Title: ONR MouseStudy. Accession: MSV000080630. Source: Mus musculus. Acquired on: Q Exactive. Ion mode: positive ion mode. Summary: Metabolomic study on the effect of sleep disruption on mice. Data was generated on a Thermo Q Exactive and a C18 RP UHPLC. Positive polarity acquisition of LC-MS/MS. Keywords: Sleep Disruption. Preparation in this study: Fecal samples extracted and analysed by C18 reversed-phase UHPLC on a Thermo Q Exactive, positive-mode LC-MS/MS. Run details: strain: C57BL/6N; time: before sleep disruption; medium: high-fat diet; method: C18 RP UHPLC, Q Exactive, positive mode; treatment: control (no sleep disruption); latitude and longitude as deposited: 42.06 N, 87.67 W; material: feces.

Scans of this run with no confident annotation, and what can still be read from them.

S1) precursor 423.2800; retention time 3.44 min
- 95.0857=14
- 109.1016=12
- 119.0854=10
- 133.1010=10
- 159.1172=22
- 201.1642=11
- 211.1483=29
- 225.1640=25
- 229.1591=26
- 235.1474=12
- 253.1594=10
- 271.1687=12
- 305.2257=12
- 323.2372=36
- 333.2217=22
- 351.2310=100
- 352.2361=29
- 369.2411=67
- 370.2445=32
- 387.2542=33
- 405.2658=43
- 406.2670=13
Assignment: By mass alone: 159.1172 C12H15+, 109.1016 C8H13+, 95.0857 C7H11+. No confident formula. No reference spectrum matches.

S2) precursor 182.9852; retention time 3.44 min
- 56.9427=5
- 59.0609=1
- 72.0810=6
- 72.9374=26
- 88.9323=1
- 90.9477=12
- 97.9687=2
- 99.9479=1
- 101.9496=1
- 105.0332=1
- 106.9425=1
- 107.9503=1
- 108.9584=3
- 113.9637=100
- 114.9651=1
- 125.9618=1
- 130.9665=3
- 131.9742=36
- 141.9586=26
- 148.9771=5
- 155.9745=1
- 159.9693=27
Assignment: Reads as inorganic or metal-containing ion.

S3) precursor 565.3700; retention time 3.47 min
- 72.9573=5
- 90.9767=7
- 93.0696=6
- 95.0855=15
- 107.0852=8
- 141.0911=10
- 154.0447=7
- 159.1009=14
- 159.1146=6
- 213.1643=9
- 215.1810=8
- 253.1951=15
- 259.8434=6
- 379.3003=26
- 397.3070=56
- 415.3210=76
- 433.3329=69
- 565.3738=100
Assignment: Tentative composition C30H54NaO8+. This ion alone may not settle the call.

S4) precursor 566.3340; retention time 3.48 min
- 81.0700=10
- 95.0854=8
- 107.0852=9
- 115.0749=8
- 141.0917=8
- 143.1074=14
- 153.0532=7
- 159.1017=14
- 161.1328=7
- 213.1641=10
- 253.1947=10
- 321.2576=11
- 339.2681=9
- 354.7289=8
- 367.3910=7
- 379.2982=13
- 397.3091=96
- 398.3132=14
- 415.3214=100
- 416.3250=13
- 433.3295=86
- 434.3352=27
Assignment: Tentatively 5beta-scymnol sulfate, CC(CCC(O)C(CO)COS(=O)(=O)O)C1CCC2C3C(O)CC4CC(O)CCC4(C)C3CC(O)C12C or a related isomer (C27H48O9S, [M+NH4]+).

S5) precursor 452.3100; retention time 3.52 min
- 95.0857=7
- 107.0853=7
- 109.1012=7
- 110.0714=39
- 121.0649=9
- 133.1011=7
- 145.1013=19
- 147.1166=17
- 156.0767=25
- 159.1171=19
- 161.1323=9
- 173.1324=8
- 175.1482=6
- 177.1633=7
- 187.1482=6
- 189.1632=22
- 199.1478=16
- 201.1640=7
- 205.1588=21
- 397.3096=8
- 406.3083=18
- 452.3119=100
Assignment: C24H42N3O5+; most likely C24H41N3O5 as [M+H]+. No structure assigned. This scan alone may not settle the call.

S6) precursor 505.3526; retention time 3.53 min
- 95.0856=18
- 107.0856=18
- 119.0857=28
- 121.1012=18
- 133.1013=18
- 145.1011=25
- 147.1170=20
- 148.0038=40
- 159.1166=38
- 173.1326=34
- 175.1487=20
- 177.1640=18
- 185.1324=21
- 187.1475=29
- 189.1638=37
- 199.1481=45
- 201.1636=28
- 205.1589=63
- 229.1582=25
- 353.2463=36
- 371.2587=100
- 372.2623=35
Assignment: By mass alone: 173.1326 C13H17+, 159.1166 C12H15+, 119.0857 C9H11+. No confident formula. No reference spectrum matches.

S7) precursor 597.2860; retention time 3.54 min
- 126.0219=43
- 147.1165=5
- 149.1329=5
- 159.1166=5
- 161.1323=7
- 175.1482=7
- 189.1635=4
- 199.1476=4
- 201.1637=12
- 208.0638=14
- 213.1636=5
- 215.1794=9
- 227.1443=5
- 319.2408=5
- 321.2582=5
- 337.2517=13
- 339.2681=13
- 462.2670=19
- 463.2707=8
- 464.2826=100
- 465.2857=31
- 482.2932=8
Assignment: Tentatively Taurochenodeoxycholic acid 3-sulfate, CC(CCC(=O)NCCS(=O)(=O)O)C1CCC2C3C(O)CC4CC(OS(=O)(=O)O)CCC4(C)C3CCC12C or a related isomer (C26H45NO9S2, [M+NH4]+).
Possible structures for C26H45NO9S2 [M+NH4]+ (probability): 0.18 Taurochenodeoxycholic acid 3-sulfate, CC(CCC(=O)NCCS(=O)(=O)O)C1CCC2C3C(O)CC4CC(OS(=O)(=O)O)CCC4(C)C3CCC12C; 0.04 Taurochenodeoxycholic acid 7-sulfate, CC(CCC(=O)NCCS(=O)(=O)O)C1CCC2C3C(OS(=O)(=O)O)CC4CC(O)CCC4(C)C3CCC12C; 0.78 something else

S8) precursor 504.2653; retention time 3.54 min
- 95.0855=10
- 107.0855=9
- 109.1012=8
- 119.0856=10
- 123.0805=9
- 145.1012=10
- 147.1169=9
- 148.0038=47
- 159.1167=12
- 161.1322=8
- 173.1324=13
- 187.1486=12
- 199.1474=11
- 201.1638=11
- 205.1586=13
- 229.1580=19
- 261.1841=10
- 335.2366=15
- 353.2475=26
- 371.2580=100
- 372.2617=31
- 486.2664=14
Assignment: The ion is C24H42NO8S+. This scan alone may not settle the call.

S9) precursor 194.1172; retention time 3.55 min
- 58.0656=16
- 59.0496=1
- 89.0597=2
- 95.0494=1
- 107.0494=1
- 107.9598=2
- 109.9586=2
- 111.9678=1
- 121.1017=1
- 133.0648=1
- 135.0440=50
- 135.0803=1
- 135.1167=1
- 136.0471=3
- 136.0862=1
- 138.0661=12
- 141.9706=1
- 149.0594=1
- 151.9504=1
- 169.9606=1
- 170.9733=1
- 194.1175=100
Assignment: Losses from the precursor: C3H9N to 135.0440. C11H16NO2+; most likely C11H16NO2 as [M]+. No structure assigned.
Possible structures for C11H16NO2 [M]+ (probability): 0.55 (4-carboxyphenyl)methyl-trimethylazanium, C[N+](C)(C)Cc1ccc(C(=O)O)cc1; 0.06 (3-carboxyphenyl)methyl-trimethylazanium, C[N+](C)(C)Cc1cccc(C(=O)O)c1; 0.39 something else

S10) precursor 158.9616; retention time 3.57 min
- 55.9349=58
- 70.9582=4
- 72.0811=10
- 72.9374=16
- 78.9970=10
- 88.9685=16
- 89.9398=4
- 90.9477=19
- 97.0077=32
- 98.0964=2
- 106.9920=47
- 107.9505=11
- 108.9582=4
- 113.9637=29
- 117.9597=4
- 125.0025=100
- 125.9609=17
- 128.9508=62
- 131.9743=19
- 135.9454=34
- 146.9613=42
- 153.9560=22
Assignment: Reads as inorganic or metal-containing ion.

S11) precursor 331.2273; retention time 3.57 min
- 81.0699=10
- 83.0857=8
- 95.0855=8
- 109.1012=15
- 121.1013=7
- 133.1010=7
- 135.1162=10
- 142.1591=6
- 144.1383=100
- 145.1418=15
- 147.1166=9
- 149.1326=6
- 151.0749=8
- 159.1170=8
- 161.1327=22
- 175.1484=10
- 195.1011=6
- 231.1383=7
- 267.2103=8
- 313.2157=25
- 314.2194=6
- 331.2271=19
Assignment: Losses from the precursor: H2O to 313.2157. Fragment formulas: 313.2157 C21H29O2+, 161.1327 C12H17+, 135.1162 C10H15+, 109.1012 C8H13+. C21H31O3+; most likely C21H30O3 as [M+H]+. No structure assigned. Some main peaks are unassigned, so the spectrum may be mixed.

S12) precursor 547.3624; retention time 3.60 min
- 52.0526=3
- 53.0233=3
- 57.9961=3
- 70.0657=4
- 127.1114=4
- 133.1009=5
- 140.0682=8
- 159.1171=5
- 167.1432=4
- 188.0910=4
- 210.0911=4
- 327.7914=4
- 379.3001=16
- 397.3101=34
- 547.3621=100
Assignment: By mass alone: 159.1171 C12H15+, 133.1009 C10H13+, 70.0657 C4H8N+. No confident formula. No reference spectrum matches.

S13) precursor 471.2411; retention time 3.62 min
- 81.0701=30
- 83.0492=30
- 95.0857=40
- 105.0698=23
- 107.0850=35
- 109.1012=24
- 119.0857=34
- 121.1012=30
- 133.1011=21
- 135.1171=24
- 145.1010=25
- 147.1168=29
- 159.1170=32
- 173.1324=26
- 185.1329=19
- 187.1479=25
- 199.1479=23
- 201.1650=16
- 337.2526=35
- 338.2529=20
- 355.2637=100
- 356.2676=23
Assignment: Assigned ions: 159.1170 C12H15+, 119.0857 C9H11+, 107.0850 C8H11+, 95.0857 C7H11+. Tentative composition C24H39O7S+. Class: Steroids and steroid derivatives.

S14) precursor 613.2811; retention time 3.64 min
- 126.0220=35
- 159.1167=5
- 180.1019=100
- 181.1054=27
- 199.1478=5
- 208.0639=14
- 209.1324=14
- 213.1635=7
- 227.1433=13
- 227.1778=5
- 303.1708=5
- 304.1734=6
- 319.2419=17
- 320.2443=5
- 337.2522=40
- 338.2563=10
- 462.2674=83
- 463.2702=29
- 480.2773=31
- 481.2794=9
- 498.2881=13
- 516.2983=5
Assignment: Tentatively 3-Sulfocholyltaurine, CC(CCC(=O)NCCS(=O)(=O)O)C1CCC2C3C(O)CC4CC(OS(=O)(=O)O)CCC4(C)C3CC(O)C12C or a related isomer (C26H45NO10S2, [M+NH4]+). Class: Steroids and steroid derivatives.
Possible structures for C26H45NO10S2 [M+NH4]+ (probability): 0.13 3-Sulfocholyltaurine, CC(CCC(=O)NCCS(=O)(=O)O)C1CCC2C3C(O)CC4CC(OS(=O)(=O)O)CCC4(C)C3CC(O)C12C; 0.06 CC(CCC(=O)NCCS(=O)(=O)O)C1CCC2C3C(OS(=O)(=O)O)CC4CC(O)CCC4(C)C3CC(O)C12C; 0.04 CC(CCC(=O)NCCS(=O)(=O)O)C1CCC2C3C(OS(=O)(=O)O)C(O)C4CC(O)CCC4(C)C3CCC12C; 0.77 something else

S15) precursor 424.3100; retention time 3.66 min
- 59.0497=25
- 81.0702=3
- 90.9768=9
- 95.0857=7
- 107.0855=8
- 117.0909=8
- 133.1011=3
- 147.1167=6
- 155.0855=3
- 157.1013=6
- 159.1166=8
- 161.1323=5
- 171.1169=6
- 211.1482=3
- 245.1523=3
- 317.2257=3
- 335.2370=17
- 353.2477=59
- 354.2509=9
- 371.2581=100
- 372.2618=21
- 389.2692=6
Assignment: By mass alone: 159.1166 C12H15+, 107.0855 C8H11+, 59.0497 C3H7O+. No confident formula. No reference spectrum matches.
